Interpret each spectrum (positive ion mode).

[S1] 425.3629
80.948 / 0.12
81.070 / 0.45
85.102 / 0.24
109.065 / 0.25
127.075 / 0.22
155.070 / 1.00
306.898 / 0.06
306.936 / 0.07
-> Likely DINCH, CC(C)CCCCCCOC(=O)C1CCCCC1C(=O)OCCCCCCC(C)C (C26H48O4, [M+H]+). Estimated probability 0.81. Eluted at 458 s.
Chance of each structure for C26H48O4 [M+H]+: 81% DINCH, CC(C)CCCCCCOC(=O)C1CCCCC1C(=O)OCCCCCCC(C)C | 4% dinonyl cyclohexane-1,2-dicarboxylate, CCCCCCCCCOC(=O)C1CCCCC1C(=O)OCCCCCCCCC | 15% something else
Peak formulas, by exact mass: m/z 81.070 C6H9+ | m/z 85.102 C6H13+ (*CCCC(C)C) | m/z 109.065 C7H9O+ | m/z 127.075 C7H11O2+ | m/z 155.070 C8H11O3+

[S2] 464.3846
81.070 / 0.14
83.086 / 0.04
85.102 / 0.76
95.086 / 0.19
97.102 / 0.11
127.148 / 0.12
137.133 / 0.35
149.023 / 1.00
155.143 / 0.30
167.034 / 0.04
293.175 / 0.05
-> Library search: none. No confident formula. Low-mass fragments fit 137.133 C10H17+, 127.148 C9H19+, 97.102 C7H13+, 95.086 C7H11+, 85.102 C6H13+, 81.070 C6H9+. Eluted at 458 s.

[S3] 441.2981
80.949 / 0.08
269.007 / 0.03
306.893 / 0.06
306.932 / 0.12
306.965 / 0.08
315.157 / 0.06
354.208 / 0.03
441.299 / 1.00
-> Ion formula probably C26H42NaO4+. This scan alone may not settle the call. Eluted at 461 s.

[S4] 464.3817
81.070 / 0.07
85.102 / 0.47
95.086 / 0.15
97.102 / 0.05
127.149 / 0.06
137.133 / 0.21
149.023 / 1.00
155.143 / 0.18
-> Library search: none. No confident formula. Low-mass fragments fit 137.133 C10H17+, 127.149 C9H19+, 97.102 C7H13+, 95.086 C7H11+, 85.102 C6H13+, 81.070 C6H9+. Eluted at 462 s.

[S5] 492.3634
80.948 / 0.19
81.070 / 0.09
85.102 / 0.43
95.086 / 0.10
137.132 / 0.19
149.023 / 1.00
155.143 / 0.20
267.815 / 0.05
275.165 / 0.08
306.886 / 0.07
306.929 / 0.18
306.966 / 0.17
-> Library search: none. No confident formula. Low-mass fragments fit 137.132 C10H17+, 95.086 C7H11+, 85.102 C6H13+, 81.070 C6H9+. Eluted at 463 s.

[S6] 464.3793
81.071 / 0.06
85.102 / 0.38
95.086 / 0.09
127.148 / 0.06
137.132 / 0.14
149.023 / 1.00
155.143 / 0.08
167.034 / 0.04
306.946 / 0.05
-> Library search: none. No confident formula. Low-mass fragments fit 137.132 C10H17+, 127.148 C9H19+, 95.086 C7H11+, 85.102 C6H13+, 81.071 C6H9+. Eluted at 464 s.

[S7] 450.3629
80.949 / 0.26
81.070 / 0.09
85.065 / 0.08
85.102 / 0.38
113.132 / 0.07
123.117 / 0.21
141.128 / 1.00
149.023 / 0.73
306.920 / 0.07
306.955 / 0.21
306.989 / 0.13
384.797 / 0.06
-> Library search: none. No confident formula. Low-mass fragments fit 141.128 C9H17O+, 123.117 C9H15+, 113.132 C8H17+, 85.102 C6H13+, 85.065 C5H9O+, 81.070 C6H9+. Eluted at 469 s.

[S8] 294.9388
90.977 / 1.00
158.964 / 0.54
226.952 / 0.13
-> Reads as inorganic or metal-containing ion. Estimated probability 0.80. Eluted at 476 s.

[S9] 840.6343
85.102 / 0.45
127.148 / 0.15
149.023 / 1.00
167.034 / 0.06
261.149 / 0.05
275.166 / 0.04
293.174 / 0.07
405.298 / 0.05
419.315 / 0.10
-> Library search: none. No confident formula. Low-mass fragments fit 127.148 C9H19+, 85.102 C6H13+. Eluted at 476 s.

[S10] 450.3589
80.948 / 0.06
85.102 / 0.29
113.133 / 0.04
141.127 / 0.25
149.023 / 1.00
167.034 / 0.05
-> Ion formula probably C27H48NO4+. This scan alone may not settle the call. Estimated probability 0.75. Eluted at 477 s.
Peak formulas, by exact mass: m/z 85.102 C6H13+ | m/z 113.133 C8H17+ | m/z 141.127 C9H17O+ | m/z 149.023 C8H5O3+ | m/z 167.034 C8H7O4+

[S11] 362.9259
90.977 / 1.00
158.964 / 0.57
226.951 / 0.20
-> Reads as salt cluster ion (C5H5O10Na6+). Estimated probability 0.94. Eluted at 477 s.

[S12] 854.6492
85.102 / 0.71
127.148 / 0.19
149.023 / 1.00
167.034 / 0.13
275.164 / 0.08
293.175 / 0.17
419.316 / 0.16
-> Tentatively Diisononyl phthalate, CC(C)CCCCCCOC(=O)c1ccccc1C(=O)OCCCCCCC(C)C or a related isomer (C26H42O4, [2M+NH4]+). Likely class: Benzene and substituted derivatives. Another ion of the same compound would help confirm this. Estimated probability 0.67. Eluted at 480 s.
Peak formulas, by exact mass: m/z 85.102 C6H13+ | m/z 127.148 C9H19+ | m/z 149.023 C8H5O3+ | m/z 167.034 C8H7O4+ | m/z 275.164 C17H23O3+ | m/z 293.175 C17H25O4+ | m/z 419.316 C26H43O4+

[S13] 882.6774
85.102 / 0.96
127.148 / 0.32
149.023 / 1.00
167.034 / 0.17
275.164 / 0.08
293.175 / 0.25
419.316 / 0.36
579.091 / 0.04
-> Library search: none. No confident formula. Low-mass fragments fit 127.148 C9H19+, 85.102 C6H13+. Eluted at 482 s.

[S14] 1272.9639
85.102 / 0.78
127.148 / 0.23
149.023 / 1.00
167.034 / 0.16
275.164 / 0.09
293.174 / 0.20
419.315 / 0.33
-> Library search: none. No confident formula. Low-mass fragments fit 127.148 C9H19+, 85.102 C6H13+. Eluted at 485 s.

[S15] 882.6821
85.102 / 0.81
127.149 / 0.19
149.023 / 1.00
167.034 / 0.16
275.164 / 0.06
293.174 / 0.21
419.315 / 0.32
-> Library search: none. No confident formula. Low-mass fragments fit 127.149 C9H19+, 85.102 C6H13+. Eluted at 485 s.

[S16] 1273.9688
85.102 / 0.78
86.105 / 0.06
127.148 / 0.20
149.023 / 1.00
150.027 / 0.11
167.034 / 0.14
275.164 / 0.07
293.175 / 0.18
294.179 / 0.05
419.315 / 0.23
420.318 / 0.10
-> Likely formula C34H68O10 ([2M+H]+, ion C68H137O20+). Another ion of the same compound would help confirm this. Estimated probability 0.78. Eluted at 485 s.
Peak formulas, by exact mass: m/z 85.102 C6H13+ | m/z 127.148 C9H19+ | m/z 149.023 C8H5O3+ | m/z 167.034 C8H7O4+ | m/z 275.164 C17H23O3+ | m/z 293.175 C17H25O4+ | m/z 419.315 C26H43O4+

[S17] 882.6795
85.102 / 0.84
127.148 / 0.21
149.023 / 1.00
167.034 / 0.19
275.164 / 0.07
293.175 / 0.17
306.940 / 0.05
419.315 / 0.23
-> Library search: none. No confident formula. Low-mass fragments fit 127.148 C9H19+, 85.102 C6H13+. Eluted at 486 s.

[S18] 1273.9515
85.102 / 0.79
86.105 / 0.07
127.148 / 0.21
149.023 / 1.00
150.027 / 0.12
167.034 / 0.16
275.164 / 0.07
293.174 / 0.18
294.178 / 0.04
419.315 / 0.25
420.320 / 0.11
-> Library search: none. No confident formula. Low-mass fragments fit 127.148 C9H19+, 85.102 C6H13+. Eluted at 487 s.

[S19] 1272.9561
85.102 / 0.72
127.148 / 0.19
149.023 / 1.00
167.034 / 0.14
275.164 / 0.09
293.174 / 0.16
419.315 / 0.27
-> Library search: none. No confident formula. Low-mass fragments fit 127.148 C9H19+, 85.102 C6H13+. Eluted at 488 s.

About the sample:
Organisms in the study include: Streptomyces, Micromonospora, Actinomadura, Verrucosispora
Mass spectrometer: Q Exactive
Sample: medium: medium A1; strain: PTE-086; extract: ethyl acetate; method: Q Exactive, C18, positive mode; time: 7 days; material: bacterial culture crude extract
Data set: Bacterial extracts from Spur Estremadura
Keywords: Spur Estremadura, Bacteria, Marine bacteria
